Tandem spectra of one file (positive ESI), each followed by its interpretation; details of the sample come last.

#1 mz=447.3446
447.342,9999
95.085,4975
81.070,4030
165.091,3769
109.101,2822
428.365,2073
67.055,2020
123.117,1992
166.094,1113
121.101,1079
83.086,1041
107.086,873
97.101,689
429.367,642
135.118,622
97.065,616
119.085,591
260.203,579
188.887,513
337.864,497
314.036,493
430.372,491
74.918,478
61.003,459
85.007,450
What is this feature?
By mass alone: 165.091 C10H13O2+, 123.117 C9H15+, 121.101 C9H13+, 109.101 C8H13+, 95.085 C7H11+, 83.086 C6H11+, 81.070 C6H9+, 67.055 C5H7+. It comes off at 8.8 min.

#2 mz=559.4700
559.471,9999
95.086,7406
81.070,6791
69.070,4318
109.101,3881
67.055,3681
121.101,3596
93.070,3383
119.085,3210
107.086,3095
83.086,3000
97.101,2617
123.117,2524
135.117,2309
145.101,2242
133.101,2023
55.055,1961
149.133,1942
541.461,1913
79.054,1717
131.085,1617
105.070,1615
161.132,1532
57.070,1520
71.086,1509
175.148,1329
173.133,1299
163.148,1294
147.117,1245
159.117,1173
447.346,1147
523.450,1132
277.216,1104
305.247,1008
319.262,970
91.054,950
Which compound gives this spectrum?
Main product ions: 121.101 C9H13+, 109.101 C8H13+, 95.086 C7H11+, 81.070 C6H9+, 69.070 C5H9+, 67.055 C5H7+. Tentative composition C36H63O4+. It comes off at 9.0 min.

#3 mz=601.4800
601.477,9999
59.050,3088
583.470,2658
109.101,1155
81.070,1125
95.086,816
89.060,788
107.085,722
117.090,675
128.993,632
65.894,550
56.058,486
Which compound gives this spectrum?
Tentative composition C36H66NaO5+. A better scan would help confirm this. It comes off at 9.0 min.

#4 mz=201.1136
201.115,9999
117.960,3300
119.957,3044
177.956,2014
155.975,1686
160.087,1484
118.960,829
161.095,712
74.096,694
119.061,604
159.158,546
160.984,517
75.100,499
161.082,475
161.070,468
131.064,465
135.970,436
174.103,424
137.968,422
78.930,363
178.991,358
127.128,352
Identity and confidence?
Likely inorganic or metal-containing ion. It comes off at 9.0 min.

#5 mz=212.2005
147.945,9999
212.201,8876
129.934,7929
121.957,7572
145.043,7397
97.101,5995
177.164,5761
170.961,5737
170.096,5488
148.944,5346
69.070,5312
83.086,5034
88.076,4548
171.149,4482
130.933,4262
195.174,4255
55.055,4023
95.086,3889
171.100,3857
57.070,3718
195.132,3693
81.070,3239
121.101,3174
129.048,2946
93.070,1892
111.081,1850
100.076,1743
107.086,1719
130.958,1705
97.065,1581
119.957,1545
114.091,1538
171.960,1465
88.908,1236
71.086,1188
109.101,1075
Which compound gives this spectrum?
Composition C13H26NO+; not identified further. A better scan would help confirm this. Some main peaks are unassigned, so the spectrum may be mixed. It comes off at 9.1 min.

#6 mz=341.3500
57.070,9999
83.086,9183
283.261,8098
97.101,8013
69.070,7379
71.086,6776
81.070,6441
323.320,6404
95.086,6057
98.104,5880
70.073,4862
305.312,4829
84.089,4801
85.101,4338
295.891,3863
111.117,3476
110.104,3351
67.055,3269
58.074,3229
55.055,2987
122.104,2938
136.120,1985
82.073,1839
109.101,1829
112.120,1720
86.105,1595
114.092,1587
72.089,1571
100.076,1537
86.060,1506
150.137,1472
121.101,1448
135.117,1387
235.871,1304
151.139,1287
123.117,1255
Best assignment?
By mass alone: 97.101 C7H13+, 95.086 C7H11+, 85.101 C6H13+, 83.086 C6H11+, 81.070 C6H9+, 71.086 C5H11+, 69.070 C5H9+, 57.070 C4H9+. It comes off at 9.1 min.

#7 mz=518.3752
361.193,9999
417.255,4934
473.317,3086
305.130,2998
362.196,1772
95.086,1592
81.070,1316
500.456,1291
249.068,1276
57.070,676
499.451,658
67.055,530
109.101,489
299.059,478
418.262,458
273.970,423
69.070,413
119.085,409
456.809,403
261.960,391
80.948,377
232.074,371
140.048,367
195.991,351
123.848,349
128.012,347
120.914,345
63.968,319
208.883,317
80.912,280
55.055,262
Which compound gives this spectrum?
Tentative formulas, best first: C31H53NO3P+ (74% of fragment height). Precursor loses C2H7N to 473.317. By mass alone: 95.086 C7H11+, 81.070 C6H9+, 67.055 C5H7+, 57.070 C4H9+. It comes off at 9.1 min.

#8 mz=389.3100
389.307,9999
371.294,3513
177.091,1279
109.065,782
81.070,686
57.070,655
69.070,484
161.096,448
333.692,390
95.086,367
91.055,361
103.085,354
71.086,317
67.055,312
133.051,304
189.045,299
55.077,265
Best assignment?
By mass alone: 109.065 C7H9O+, 95.086 C7H11+, 91.055 C7H7+, 81.070 C6H9+, 71.086 C5H11+, 69.070 C5H9+, 67.055 C5H7+, 57.070 C4H9+. It comes off at 9.1 min.

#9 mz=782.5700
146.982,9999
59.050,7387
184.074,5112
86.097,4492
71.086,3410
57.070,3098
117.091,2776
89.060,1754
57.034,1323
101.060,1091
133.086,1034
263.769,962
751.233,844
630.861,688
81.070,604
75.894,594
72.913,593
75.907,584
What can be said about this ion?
Peaks explained: 184.074 C5H15NO4P+, 86.097 C5H12N+, 59.050 C3H7O+. Tentative composition C44H81NO8P+. Class: Glycerophospholipids. It comes off at 9.1 min.

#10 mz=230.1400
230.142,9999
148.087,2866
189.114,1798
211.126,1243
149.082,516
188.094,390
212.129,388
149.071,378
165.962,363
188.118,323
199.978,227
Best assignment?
Precursor loses C3H6 to 188.094. By mass alone: 149.082 C7H9N4+, 148.087 C8H10N3+. It comes off at 9.2 min.

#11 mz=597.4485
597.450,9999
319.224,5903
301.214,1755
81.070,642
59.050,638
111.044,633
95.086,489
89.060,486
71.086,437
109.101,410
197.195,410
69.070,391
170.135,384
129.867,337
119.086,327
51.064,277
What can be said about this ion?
Tentative composition C36H62NaO5+. Another ion of the same compound would help confirm this. It comes off at 9.2 min.

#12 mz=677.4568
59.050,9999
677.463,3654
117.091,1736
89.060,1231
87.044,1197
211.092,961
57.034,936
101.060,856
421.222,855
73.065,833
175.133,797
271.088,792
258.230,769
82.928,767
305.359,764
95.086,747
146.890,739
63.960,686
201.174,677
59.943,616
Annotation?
Tentative composition C37H66NaO9+. A better scan would help confirm this. It comes off at 9.2 min.

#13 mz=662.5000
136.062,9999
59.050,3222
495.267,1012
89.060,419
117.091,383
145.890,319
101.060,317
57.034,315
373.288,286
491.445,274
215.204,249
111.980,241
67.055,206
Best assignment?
Tentative formulas, best first: C40H64N5O3+ (78% of fragment height). By mass alone: 136.062 C5H6N5+, 59.050 C3H7O+. Often a marker: 136.062 (protonated adenine); isomers are possible. It comes off at 9.3 min.

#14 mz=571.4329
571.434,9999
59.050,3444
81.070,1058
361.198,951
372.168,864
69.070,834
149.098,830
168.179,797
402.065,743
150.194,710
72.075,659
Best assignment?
By mass alone: 81.070 C6H9+, 69.070 C5H9+, 59.050 C3H7O+. It comes off at 9.3 min.

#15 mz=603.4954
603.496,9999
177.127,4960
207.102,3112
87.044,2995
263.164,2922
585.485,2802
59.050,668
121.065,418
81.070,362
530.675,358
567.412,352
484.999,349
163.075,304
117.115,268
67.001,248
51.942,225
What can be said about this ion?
Tentative formulas, best first: C36H68NaO5+ (78% of fragment height); C33H67N2O7+ (82% of fragment height). Precursor loses H2O to 585.485. By mass alone: 121.065 C8H9O+, 87.044 C4H7O2+, 81.070 C6H9+, 59.050 C3H7O+. It comes off at 9.3 min.

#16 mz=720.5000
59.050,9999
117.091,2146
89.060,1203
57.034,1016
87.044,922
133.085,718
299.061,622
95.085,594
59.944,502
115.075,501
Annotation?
By mass alone: 117.091 C6H13O2+, 115.075 C6H11O2+, 95.085 C7H11+, 89.060 C4H9O2+, 87.044 C4H7O2+, 59.050 C3H7O+, 57.034 C3H5O+. It comes off at 9.4 min.

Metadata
Organism or sample type: Mus musculus
MS platform: Q Exactive
Extract: methanol-water (4:1)
Health: healthy
Strain: C57BL/6N
Treatment: control (no sleep deprivation)
Material: serum
Method: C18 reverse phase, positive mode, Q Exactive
Data set: ONR Primary - plasma
MassIVE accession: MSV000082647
